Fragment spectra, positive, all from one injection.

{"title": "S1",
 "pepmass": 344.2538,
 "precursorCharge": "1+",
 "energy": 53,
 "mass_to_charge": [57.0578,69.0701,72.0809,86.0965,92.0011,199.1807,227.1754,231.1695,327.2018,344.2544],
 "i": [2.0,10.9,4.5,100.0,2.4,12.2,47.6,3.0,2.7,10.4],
 "label": ["","C5H9+","C4H10N+","C5H12N+","","C11H23N2O+ (C6H11NO3 lost)","C12H23N2O2+ (C5H11NO2 lost)","","","C17H34N3O4+ (precursor)"]}
Interpretation: [M+H]+ of C17H33N3O4; a weak lead is Leu-Ile-Val, CCC(C)C(NC(=O)C(N)CC(C)C)C(=O)NC(C(=O)O)C(C)C or something close to it. Confidence 0.52. RT = 6.4 min.
Candidates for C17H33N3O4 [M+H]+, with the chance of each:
  Ile-Ile-Val, CCC(C)C(N)C(=O)NC(C(=O)NC(C(=O)O)C(C)C)C(C)CC 18%
  Leu-Ile-Val, CCC(C)C(NC(=O)C(N)CC(C)C)C(=O)NC(C(=O)O)C(C)C 7%
  Ile-Leu-Val, CCC(C)C(N)C(=O)NC(CC(C)C)C(=O)NC(C(=O)O)C(C)C 7%
  Leu-Leu-Val, CC(C)CC(N)C(=O)NC(CC(C)C)C(=O)NC(C(=O)O)C(C)C 5%
  other 63%

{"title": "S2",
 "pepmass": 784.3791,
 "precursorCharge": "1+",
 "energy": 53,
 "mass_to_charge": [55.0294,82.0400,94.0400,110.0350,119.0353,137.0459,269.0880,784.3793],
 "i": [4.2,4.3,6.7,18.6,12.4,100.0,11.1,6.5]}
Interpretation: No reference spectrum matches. Formula: undetermined. Small ions: 137.0459 C5H5N4O+, 119.0353 C5H3N4+, 110.0350 C4H4N3O+, 94.0400 C4H4N3+. RT = 7.4 min

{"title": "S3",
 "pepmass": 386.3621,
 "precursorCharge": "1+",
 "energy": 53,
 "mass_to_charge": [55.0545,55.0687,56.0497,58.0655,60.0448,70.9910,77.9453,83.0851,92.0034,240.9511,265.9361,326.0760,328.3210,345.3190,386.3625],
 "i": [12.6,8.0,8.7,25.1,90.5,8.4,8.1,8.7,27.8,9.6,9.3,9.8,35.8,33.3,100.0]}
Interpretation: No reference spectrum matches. Formula: undetermined. Small ions: 83.0851 C6H11+, 60.0448 C2H6NO+, 58.0655 C3H8N+, 56.0497 C3H6N+, 55.0545 C4H7+. RT = 4.2 min

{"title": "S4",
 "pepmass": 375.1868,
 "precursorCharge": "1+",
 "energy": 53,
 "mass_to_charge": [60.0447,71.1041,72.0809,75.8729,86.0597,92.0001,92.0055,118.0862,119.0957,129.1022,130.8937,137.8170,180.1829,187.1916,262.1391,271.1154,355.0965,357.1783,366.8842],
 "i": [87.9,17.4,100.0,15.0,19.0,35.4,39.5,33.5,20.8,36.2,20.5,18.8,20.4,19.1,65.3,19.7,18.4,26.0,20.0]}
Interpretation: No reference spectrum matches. Formula: undetermined. Small ions: 129.1022 C6H13N2O+, 118.0862 C5H12NO2+, 86.0597 C4H8NO+, 72.0809 C4H10N+, 60.0447 C2H6NO+. RT = 4.3 min

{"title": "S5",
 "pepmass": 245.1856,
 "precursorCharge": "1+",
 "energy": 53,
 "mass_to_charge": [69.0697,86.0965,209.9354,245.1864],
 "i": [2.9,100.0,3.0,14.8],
 "label": ["","C5H12N+ (C7H13NO3 lost)","","C12H25N2O3+ (precursor)"]}
Interpretation: Best ion formula, uncertain: C12H25N2O3+. Class: Carboxylic acids and derivatives. Confidence 0.80. RT = 6.7 min.
Candidates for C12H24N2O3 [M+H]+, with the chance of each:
  2-(2-aminohexanoylamino)-4-methylpentanoic acid, CCCCC(N)C(=O)NC(CC(C)C)C(=O)O 12%
  Leucylleucine, CC(C)CC(N)C(=O)NC(CC(C)C)C(=O)O 6%
  2-[[(2S,3S)-2-amino-3-methylpentanoyl]amino]hexanoic acid, CCCCC(NC(=O)C(N)C(C)CC)C(=O)O 5%
  H-Leu-Ile-OH, CCC(C)C(NC(=O)C(N)CC(C)C)C(=O)O 5%
  H-Ile-Leu-OH, CCC(C)C(N)C(=O)NC(CC(C)C)C(=O)O 4%
  other 68%

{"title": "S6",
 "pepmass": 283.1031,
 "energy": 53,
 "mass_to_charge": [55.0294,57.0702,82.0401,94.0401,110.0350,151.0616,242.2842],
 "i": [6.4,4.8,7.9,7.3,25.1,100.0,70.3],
 "label": ["C2H3N2+","C4H9+","C3H4N3+","C4H4N3+ (C7H11NO5 lost)","C4H4N3O+ (C7H11NO4 lost)","C6H7N4O+ (C5H8O4 lost)",""]}
Interpretation: [M+H]+ of C11H14N4O5; best candidate, uncertain: 1-Methylinosine, Cn1cnc2c(ncn2C2OC(CO)C(O)C2O)c1=O. Confidence 0.50. RT = 3.5 min.
Candidates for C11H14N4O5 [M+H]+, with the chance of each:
  1-Methylinosine, Cn1cnc2c(ncn2C2OC(CO)C(O)C2O)c1=O 50%
  6-O-methylinosine, COc1ncnc2c1ncn2C1OC(CO)C(O)C1O 10%
  other 40%

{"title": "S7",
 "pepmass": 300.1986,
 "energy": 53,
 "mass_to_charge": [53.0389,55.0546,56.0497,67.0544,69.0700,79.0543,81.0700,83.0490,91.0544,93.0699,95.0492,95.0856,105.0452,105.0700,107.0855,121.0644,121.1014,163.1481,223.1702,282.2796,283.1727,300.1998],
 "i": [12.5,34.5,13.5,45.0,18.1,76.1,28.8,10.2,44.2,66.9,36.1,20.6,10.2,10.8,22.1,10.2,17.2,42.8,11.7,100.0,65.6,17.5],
 "label": ["C4H5+","C4H7+","C3H6N+","C5H7+","C5H9+","C6H7+","C6H9+","C5H7O+","C7H7+","C7H9+","C6H7O+","C7H11+","","C8H9+ (C8H21NO2S lost)","C8H11+ (C8H19NO2S lost)","C8H9O+ (C8H21NOS lost)","C9H13+ (C7H17NO2S lost)","C12H19+ (C4H11NO2S lost)","C14H23O2+ (C2H7NS lost)","","C16H27O2S+ (NH3 lost)","C16H30NO2S+ (precursor)"]}
Interpretation: Composition C16H30NO2S+; not identified further. Confidence 0.98. The spectrum may be mixed. RT = 6.2 min

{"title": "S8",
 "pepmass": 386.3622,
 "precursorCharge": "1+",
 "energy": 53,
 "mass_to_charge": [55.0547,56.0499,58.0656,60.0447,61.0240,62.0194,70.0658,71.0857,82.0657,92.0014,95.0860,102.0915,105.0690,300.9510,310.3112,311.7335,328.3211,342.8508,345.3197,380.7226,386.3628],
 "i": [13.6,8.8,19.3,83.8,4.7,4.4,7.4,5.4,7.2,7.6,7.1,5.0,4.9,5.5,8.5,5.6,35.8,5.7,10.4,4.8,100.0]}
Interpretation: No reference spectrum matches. Ranked ion formulas (unconfirmed): C23H48NO3+, score 0.78. The first would be C23H47NO3 as [M+H]+. Assuming C23H48NO3+: fragments: 328.3211 C20H42NO2+, 310.3112 C20H40NO+, 105.0690 C8H9+, 102.0915 C5H12NO+, 95.0860 C7H11+, 82.0657 C5H8N+, 71.0857 C5H11+, 70.0658 C4H8N+, 60.0447 C2H6NO+, 58.0656 C3H8N+, 56.0499 C3H6N+, 55.0547 C4H7+. RT = 4.6 min

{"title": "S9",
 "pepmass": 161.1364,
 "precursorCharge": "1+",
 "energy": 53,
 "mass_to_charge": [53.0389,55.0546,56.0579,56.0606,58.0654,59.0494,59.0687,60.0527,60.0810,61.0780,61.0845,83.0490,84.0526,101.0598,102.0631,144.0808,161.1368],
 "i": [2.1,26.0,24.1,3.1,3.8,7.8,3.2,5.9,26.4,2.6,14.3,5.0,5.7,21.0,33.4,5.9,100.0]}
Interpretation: Composition C8H18NO2+; not identified further. The selected precursor is its M+1 isotope peak. RT = 7.2 min

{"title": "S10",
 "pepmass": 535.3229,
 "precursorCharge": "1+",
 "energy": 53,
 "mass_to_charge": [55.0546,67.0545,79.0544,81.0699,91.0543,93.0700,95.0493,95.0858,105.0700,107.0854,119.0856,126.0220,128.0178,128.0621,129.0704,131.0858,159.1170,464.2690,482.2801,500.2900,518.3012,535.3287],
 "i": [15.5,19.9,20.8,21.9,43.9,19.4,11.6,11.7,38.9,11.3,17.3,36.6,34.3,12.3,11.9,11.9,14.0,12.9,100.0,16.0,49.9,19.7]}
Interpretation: Likely formula C26H45NO7S ([M+NH4]+, ion C26H49N2O7S+). The selected precursor is its M+2 isotope peak. Confidence 0.82. The spectrum may be mixed. RT = 6.3 min

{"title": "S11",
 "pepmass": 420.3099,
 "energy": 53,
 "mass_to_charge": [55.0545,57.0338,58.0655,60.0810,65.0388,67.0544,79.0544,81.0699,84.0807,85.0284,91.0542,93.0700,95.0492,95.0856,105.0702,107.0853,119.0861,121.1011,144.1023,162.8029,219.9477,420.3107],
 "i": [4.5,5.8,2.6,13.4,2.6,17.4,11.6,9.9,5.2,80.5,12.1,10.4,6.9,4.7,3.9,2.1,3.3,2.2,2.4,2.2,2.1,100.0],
 "label": ["C4H7+","C3H5O+","","C3H10N+","","C5H7+","C6H7+","C6H9+","C5H10N+","C4H5O2+","C7H7+","C7H9+","C6H7O+","C7H11+","C8H9+","","C9H11+","","","","","C25H42NO4+ (precursor)"]}
Interpretation: A weak lead: CAR 18:4, C25H41NO4, [M+H]+. Confidence 0.57. RT = 5.3 min

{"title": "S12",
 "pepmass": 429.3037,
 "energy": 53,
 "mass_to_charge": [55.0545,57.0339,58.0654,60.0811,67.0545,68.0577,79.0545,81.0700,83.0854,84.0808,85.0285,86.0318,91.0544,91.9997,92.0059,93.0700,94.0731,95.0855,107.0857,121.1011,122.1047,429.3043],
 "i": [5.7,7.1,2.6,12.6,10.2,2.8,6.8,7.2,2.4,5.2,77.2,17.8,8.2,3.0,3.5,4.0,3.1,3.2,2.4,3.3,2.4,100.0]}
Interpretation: A weak lead: CAR 16:2;O2, C23H41NO6, [M+H]+. The selected precursor is its M+1 isotope peak. Confidence 0.71. RT = 5.8 min

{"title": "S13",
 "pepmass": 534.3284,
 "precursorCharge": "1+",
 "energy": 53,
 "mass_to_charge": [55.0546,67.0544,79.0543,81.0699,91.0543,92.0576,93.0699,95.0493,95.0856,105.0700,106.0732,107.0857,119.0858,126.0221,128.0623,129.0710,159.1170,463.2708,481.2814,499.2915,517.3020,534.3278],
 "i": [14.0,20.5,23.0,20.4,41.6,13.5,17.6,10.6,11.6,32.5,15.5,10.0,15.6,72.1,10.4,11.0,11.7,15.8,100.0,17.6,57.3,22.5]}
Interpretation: Composition C26H49N2O7S+; not identified further. The selected precursor is its M+1 isotope peak. Confidence 0.97. RT = 6.3 min

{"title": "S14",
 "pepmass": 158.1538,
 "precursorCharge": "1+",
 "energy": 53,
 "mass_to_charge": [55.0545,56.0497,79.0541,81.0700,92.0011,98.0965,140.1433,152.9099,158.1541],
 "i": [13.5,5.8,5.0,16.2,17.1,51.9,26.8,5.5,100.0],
 "label": ["C4H7+ (C5H13NO lost)","C3H6N+ (C6H14O lost)","C6H7+ (C3H13NO lost)","C6H9+ (C3H11NO lost)","","C6H12N+ (C3H8O lost)","C9H18N+ (H2O lost)","","C9H20NO+ (precursor)"]}
Interpretation: [M+H]+ of C9H19NO; best candidate, uncertain: Pinidinol, CC(O)CC1CCCC(C)N1. Confidence 0.68. RT = 6.0 min.
Candidates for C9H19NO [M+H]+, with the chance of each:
  Pinidinol, CC(O)CC1CCCC(C)N1 68%
  1-(azepan-2-yl)propan-2-ol, CC(O)CC1CCCCCN1 4%
  1-[(2R,6R)-6-methylpiperidin-2-yl]propan-1-ol, CCC(O)C1CCCC(C)N1 4%
  other 24%

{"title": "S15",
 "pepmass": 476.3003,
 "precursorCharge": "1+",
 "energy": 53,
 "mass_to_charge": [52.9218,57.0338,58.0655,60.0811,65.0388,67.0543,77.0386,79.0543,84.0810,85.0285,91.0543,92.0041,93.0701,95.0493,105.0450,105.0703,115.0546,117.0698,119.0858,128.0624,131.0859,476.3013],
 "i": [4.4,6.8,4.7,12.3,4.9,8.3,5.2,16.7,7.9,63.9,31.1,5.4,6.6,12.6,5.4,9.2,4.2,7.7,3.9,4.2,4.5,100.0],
 "label": ["","C3H5O+","C3H8N+","C3H10N+","C5H5+","C5H7+","C6H5+","C6H7+","C5H10N+","C4H5O2+","C7H7+","","C7H9+","C6H7O+","","C8H9+","C9H7+","C9H9+","C9H11+","","C10H11+","C27H42NO6+ (precursor)"]}
Interpretation: A weak lead: CAR 20:6;O2, C27H41NO6, [M+H]+. Confidence 0.66. RT = 5.8 min

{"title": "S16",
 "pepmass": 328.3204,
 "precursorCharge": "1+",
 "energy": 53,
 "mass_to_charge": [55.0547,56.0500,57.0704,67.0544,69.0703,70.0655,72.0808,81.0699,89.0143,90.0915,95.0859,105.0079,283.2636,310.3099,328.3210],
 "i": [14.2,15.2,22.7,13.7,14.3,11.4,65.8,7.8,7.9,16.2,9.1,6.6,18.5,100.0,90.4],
 "label": ["C4H7+","C3H6N+","C4H9+","C5H7+","C5H9+","C4H8N+","C4H10N+","C6H9+","","C4H12NO+","C7H11+","","C18H35O2+ (C2H7N lost)","C20H40NO+ (H2O lost)","C20H42NO2+ (precursor)"]}
Interpretation: Likely formula C20H41NO2 ([M+H]+, ion C20H42NO2+). A better scan would help confirm this. Confidence 0.90. RT = 6.0 min.
Candidates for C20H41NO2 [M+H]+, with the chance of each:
  2-(dimethylamino)ethyl hexadecanoate, CCCCCCCCCCCCCCCC(=O)OCCN(C)C 15%
  1-(dimethylamino)ethyl hexadecanoate, CCCCCCCCCCCCCCCC(=O)OC(C)N(C)C 8%
  other 77%

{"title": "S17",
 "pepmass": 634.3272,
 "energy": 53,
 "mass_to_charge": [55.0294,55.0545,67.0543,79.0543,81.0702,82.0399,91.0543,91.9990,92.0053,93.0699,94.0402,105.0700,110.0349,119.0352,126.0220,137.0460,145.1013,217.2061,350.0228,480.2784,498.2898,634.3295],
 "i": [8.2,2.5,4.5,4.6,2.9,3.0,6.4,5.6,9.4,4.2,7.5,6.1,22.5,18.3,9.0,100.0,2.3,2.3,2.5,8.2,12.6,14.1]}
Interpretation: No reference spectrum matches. Formula: undetermined. Small ions: 137.0460 C5H5N4O+, 119.0352 C5H3N4+, 110.0349 C4H4N3O+, 105.0700 C8H9+, 94.0402 C4H4N3+, 91.0543 C7H7+, 55.0294 C2H3N2+. RT = 4.6 min

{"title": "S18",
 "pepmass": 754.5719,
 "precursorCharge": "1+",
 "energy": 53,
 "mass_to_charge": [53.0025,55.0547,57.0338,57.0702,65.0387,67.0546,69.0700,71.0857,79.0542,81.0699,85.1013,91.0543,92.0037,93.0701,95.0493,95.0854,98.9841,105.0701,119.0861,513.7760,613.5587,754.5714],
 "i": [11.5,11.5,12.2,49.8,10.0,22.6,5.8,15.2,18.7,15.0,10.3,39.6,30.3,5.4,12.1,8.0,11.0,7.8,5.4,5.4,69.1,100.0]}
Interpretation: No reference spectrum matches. Formula: undetermined. Small ions: 119.0861 C9H11+, 105.0701 C8H9+, 95.0854 C7H11+, 95.0493 C6H7O+, 93.0701 C7H9+, 91.0543 C7H7+, 85.1013 C6H13+, 81.0699 C6H9+, 79.0542 C6H7+, 71.0857 C5H11+, 69.0700 C5H9+, 67.0546 C5H7+, 65.0387 C5H5+, 57.0702 C4H9+, 57.0338 C3H5O+, 55.0547 C4H7+. Commonly read as 91.0543 (benzyl or tropylium), though other structures fit. RT = 6.7 min

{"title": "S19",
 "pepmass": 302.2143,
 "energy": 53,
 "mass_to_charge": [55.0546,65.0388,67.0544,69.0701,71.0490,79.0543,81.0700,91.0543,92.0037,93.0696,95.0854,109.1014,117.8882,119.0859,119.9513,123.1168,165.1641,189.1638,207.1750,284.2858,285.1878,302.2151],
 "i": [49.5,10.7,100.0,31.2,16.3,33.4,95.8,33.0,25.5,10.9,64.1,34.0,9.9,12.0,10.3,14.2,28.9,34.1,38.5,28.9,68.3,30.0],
 "label": ["C4H7+","C5H5+","C5H7+","C5H9+","C4H7O+","C6H7+","C6H9+","C7H7+","","C7H9+","C7H11+","C8H13+ (C8H19NO2S lost)","","C9H11+ (C7H21NO2S lost)","","C9H15+ (C7H17NO2S lost)","C12H21+ (C4H11NO2S lost)","C14H21+ (C2H11NO2S lost)","C14H23O+ (C2H9NOS lost)","","C16H29O2S+ (NH3 lost)","C16H32NO2S+ (precursor)"]}
Interpretation: Best ion formula, uncertain: C16H32NO2S+. Confidence 0.74. RT = 6.1 min

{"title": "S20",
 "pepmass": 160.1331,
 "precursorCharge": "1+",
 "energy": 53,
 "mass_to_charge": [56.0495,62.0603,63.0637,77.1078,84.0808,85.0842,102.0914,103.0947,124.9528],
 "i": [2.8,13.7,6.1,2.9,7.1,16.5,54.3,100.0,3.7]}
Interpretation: Composition C8H18NO2+; not identified further. Some main peaks are unassigned, so the spectrum may be mixed. RT = 6.3 min

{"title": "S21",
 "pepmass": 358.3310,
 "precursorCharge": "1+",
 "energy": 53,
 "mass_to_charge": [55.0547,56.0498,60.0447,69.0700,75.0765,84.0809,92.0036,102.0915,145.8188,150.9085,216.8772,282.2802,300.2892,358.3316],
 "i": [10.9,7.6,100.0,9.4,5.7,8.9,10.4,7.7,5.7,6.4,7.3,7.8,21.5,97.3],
 "label": ["C4H7+","C3H6N+","C2H6NO+","C5H9+","","C5H10N+","","C5H12NO+","","","","C18H36NO+ (C3H8O2 lost)","C18H38NO2+ (C3H6O lost)","C21H44NO3+ (precursor)"]}
Interpretation: Likely formula C21H43NO3 ([M+H]+, ion C21H44NO3+). Confidence 0.82. RT = 3.7 min

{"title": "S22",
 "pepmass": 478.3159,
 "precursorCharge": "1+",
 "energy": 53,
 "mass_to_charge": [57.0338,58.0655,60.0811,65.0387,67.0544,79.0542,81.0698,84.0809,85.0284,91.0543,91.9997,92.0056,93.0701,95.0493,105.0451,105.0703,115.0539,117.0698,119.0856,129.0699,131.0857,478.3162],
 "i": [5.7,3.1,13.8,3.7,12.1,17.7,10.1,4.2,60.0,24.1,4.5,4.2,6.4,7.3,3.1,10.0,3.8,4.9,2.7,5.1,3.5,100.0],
 "label": ["C3H5O+","C3H8N+","C3H10N+","C5H5+","C5H7+","C6H7+","C6H9+","C5H10N+","C4H5O2+","C7H7+","","","C7H9+","C6H7O+","","C8H9+","C9H7+","C9H9+","C9H11+","C10H9+","C10H11+","C27H44NO6+ (precursor)"]}
Interpretation: Best ion formula, uncertain: C27H44NO6+. Confidence 0.84. RT = 5.7 min.
Candidates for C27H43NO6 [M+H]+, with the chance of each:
  CCCCCC(O)C=CC1=C(CC=CCCCC(=O)OC(CC(=O)[O-])C[N+](C)(C)C)C(=O)CC1 10%
  CCCCCC(O)C=CC1=CCC(=O)C1CC=CCCCC(=O)OC(CC(=O)[O-])C[N+](C)(C)C 5%
  other 85%

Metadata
Organism or sample type: Mus musculus
Mass spectrometer: Thermo Q Exactive Orbitrap
Study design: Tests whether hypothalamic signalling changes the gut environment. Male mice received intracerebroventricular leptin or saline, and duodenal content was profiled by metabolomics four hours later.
Sample metadata: treatment: intracerebroventricular leptin; material: duodenum intestinal content; time: 4 h after injection; dose: 3 µg per mouse; sample source: Intestinal content
Project: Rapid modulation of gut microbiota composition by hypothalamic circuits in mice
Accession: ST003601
